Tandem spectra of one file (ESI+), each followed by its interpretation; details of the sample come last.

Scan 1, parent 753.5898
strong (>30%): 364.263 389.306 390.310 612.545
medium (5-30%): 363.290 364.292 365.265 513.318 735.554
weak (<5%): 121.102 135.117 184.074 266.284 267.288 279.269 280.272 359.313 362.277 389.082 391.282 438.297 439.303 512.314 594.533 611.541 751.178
Formula candidates: C43H82N2O6P+ (score 0.40, explains 87%). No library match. Observed at 419 s.

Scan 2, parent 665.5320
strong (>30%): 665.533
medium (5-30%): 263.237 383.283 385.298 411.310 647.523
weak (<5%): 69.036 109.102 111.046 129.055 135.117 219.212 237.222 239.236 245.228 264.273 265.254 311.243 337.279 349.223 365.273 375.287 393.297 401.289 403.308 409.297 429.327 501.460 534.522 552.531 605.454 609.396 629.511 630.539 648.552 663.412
Precursor loses H2O to 647.523. Fragments with one fitting formula: 129.055 C6H9O3+. No confident formula. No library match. Observed at 424 s.

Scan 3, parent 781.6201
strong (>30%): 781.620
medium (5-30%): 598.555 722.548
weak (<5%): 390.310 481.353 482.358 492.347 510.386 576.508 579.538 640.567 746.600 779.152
Precursor loses C3H9N to 722.548. C43H87N2NaO6P+; most likely C43H87N2O6P as [M+Na]+. No structure assigned. Class: Sphingolipids. Observed at 425 s.

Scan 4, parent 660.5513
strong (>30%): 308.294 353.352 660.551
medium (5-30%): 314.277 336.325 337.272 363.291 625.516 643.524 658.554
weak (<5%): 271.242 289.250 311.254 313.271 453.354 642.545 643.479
Precursor loses H2O + NH3 to 625.516. Formula candidates: C36H74N3O7+ (score 0.46, explains 81%). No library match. Observed at 437 s.

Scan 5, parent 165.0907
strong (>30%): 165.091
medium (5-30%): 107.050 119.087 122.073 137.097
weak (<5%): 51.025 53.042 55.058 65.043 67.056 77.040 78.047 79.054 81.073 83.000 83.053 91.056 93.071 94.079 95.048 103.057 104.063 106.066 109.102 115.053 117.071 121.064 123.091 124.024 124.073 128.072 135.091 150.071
Precursor loses CO to 137.097, CH2O2 to 119.087. C10H13O2+; most likely C10H12O2 as [M+H]+. No structure assigned. Observed at 438 s.

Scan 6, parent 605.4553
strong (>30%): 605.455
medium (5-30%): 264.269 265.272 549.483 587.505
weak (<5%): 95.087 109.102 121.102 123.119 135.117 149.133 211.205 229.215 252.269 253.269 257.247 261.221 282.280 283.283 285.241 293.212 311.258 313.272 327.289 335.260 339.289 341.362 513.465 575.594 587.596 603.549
The ion is C35H66KO5+. This ion alone may not settle the call. Observed at 441 s.

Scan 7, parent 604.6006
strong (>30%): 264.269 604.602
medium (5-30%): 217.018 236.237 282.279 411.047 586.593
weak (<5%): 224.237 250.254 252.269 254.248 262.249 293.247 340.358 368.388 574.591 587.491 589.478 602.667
Precursor loses H2O to 586.593. Best ion formula, uncertain: C40H78NO2+. Class: Sphingolipids. Observed at 445 s.

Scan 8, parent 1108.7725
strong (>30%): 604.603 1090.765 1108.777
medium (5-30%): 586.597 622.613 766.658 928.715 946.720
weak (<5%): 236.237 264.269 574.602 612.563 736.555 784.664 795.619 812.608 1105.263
Precursor loses H2O to 1090.765, C6H10O5 to 946.720, C6H12O6 to 928.715. C58H110NO18+; most likely C58H109NO18 as [M+H]+. No structure assigned. Class: Sphingolipids. Observed at 445 s.
Candidates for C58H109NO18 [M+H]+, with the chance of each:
CCCCCCCCCCCCCC=CC(O)C(COC1OC(CO)C(OC2OC(CO)C(OC3OC(CO)C(O)C(O)C3O)C(O)C2O)C(O)C1O)NC(=O)CCCCCCCCCCCCCCCCCCCCC: 0.29
CCCCCCCCCCCCCC=CC(O)C(COC1OC(COC2OC(CO)C(OC3OC(CO)C(O)C(O)C3O)C(O)C2O)C(O)C(O)C1O)NC(=O)CCCCCCCCCCCCCCCCCCCCC: 0.10
iGb3Cer d18:1/22:0, CCCCCCCCCCCCCC=CC(O)C(COC1OC(CO)C(OC2OC(CO)C(O)C(OC3OC(CO)C(O)C(O)C3O)C2O)C(O)C1O)NC(=O)CCCCCCCCCCCCCCCCCCCCC: 0.06
none of these: 0.55

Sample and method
Organism: Homo sapiens
This injection: method: QTOF positive mode; material: white subcutaneous adipose tissue
Dataset: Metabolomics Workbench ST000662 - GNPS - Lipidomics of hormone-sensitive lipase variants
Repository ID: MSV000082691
